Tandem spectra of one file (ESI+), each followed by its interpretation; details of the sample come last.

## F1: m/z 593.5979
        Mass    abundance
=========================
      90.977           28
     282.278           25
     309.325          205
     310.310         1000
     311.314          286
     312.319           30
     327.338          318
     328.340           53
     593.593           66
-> Ion formula probably C38H77N2O2+. The call may need more than this one scan. RT = 11.8 min.
Annotated peaks: 593.593 C38H77N2O2+ precursor; 327.338 C20H43N2O+; 310.310 C20H40NO+
Candidates for C38H76N2O2 [M+H]+, with the chance of each: CCCCCCCCCCCCCCCCCC(=O)NCCNC(=O)CCCCCCCCCCCCCCCCC 52%; N-(2-aminoethyl)-N-octadecanoyloctadecanamide, CCCCCCCCCCCCCCCCCC(=O)N(CCN)C(=O)CCCCCCCCCCCCCCCCC 3%; something else 45%

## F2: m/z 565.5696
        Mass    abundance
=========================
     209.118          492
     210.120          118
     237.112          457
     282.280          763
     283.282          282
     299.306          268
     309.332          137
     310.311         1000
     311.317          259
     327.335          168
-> Likely N-[2-(hexadecanoylamino)ethyl]octadecanamide, CCCCCCCCCCCCCCCCCC(=O)NCCNC(=O)CCCCCCCCCCCCCCC or a close isomer (C36H72N2O2, [M+H]+). Likely class: Fatty Acyls. RT = 11.0 min.
Annotated peaks: 310.311 C20H40NO+; 299.306 C18H39N2O+; 282.280 C18H36NO+
Candidates for C36H72N2O2 [M+H]+, with the chance of each: N-[2-(hexadecanoylamino)ethyl]octadecanamide, CCCCCCCCCCCCCCCCCC(=O)NCCNC(=O)CCCCCCCCCCCCCCC 79%; something else 21%

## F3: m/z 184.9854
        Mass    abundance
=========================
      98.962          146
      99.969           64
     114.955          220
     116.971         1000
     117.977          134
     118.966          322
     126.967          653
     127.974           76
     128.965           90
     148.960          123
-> Reads as inorganic or metal-containing ion. RT = 11.5 min

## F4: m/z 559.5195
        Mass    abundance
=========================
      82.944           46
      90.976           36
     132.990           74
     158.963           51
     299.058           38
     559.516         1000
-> Reads as inorganic or metal-containing ion. This scan alone may not settle the call. RT = 11.9 min

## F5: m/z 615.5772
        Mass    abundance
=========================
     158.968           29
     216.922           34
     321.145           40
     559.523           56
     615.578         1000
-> Reads as inorganic or metal-containing ion. This scan alone may not settle the call. RT = 11.7 min

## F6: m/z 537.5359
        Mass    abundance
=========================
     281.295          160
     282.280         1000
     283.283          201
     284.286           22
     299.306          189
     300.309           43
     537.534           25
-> [M+H]+ of C34H68N2O2; a weak lead is N-[2-(hexadecanoylamino)ethyl]hexadecanamide, CCCCCCCCCCCCCCCC(=O)NCCNC(=O)CCCCCCCCCCCCCCC or something close to it. Likely class: Fatty Acyls. RT = 11.5 min.
Annotated peaks: 537.534 C34H69N2O2+ precursor; 299.306 C18H39N2O+; 282.280 C18H36NO+; 281.295 C18H37N2+
Candidates for C34H68N2O2 [M+H]+, with the chance of each: N-[2-(hexadecanoylamino)ethyl]hexadecanamide, CCCCCCCCCCCCCCCC(=O)NCCNC(=O)CCCCCCCCCCCCCCC 68%; something else 32%

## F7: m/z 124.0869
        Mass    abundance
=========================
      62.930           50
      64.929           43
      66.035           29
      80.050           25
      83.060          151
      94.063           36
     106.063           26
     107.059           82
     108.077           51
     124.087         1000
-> Ion formula C6H10N3+; adduct and structure open. RT = 12.1 min

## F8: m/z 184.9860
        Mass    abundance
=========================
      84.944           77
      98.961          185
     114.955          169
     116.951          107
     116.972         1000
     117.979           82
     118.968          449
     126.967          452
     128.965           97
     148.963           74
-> Reads as inorganic or metal-containing ion. RT = 11.0 min

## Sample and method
Mass spectrometer: maXis
Study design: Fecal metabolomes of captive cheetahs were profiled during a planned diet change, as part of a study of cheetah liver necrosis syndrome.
Sample metadata: run type: blank; method: C18 UHPLC, maXis Q-TOF, positive mode
Data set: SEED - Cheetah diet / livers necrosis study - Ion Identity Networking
Tags: cheetah, liver, diet, food, fecal
